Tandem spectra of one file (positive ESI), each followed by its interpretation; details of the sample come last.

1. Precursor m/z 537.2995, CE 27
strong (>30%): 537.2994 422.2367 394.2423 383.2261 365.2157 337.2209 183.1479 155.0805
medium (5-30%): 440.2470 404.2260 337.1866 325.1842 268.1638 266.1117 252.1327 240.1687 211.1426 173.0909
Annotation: Small ions: 173.0909 C7H13N2O3+, 155.0805 C7H11N2O2+. No formula scored well. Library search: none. Elutes at 42 s.

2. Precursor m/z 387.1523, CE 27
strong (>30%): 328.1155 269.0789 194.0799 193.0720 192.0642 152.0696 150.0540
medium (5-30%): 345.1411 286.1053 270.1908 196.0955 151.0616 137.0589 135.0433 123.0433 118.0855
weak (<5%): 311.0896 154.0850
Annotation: Small ions: 152.0696 C8H10NO2+, 123.0433 C7H7O2+, 118.0855 C5H12NO2+. Candidate ion formulas, none certain: C18H24N2NaO6+ (95% of fragment height). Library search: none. The spectrum may be mixed. Elutes at 43 s.

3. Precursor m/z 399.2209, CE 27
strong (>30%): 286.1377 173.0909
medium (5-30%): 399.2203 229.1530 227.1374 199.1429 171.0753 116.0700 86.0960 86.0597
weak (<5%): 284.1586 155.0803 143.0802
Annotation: Small ions: 173.0909 C7H13N2O3+, 171.0753 C7H11N2O3+, 116.0700 C5H10NO2+, 86.0960 C5H12N+, 86.0597 C4H8NO+. No formula scored well. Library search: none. Elutes at 43 s.

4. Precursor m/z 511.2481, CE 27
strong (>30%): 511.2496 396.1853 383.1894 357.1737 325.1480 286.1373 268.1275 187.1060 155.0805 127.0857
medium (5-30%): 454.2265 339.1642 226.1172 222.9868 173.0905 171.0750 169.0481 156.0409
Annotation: Small ions: 173.0905 C7H13N2O3+, 171.0750 C7H11N2O3+, 155.0805 C7H11N2O2+, 127.0857 C6H11N2O+. No formula scored well. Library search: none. Elutes at 41 s.

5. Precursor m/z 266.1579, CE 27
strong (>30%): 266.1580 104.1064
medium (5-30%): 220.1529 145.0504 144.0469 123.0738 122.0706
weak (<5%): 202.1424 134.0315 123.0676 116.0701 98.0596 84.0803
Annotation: Small ions: 116.0701 C5H10NO2+, 104.1064 C5H14NO+, 84.0803 C5H10N+. Possible markers: 104.1064 (choline). No formula scored well. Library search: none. Elutes at 38 s.

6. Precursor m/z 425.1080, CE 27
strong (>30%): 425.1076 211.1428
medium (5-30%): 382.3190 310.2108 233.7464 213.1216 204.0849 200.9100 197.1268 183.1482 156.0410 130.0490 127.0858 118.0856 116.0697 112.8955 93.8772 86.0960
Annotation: Small ions: 130.0490 C5H8NO3+, 127.0858 C6H11N2O+, 118.0856 C5H12NO2+, 116.0697 C5H10NO2+, 86.0960 C5H12N+. Possible markers: 86.0960 (leucine or isoleucine immonium). Candidate ion formulas, none certain: C16H23N2NaO8P+ (71% of fragment height); C13H22N4O10P+ (71% of fragment height). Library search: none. Elutes at 39 s.

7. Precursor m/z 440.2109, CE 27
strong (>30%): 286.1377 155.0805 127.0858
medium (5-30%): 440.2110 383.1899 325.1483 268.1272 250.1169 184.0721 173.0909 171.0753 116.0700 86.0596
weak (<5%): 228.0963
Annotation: Small ions: 173.0909 C7H13N2O3+, 171.0753 C7H11N2O3+, 155.0805 C7H11N2O2+, 127.0858 C6H11N2O+, 116.0700 C5H10NO2+, 86.0596 C4H8NO+. No formula scored well. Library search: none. Elutes at 42 s.

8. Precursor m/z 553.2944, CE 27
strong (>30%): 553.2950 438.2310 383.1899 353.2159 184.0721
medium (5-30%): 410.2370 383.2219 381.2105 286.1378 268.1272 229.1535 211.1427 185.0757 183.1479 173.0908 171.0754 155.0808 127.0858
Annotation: Small ions: 173.0908 C7H13N2O3+, 171.0754 C7H11N2O3+, 155.0808 C7H11N2O2+, 127.0858 C6H11N2O+. No formula scored well. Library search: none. Elutes at 43 s.

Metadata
Species: Helicoverpa armigera
Mass spectrometer: Thermo Fusion Tribrid Orbitrap
Run details: time: late response (48 h); treatment: artificial diet with rCanPI-7 protease inhibitor; material: whole larvae; medium: artificial diet; method: positive mode; chromatography: Reversed phase; ACQUITY UPLC HSS T3 (100 x 2.1mm,1.8um)
Dataset: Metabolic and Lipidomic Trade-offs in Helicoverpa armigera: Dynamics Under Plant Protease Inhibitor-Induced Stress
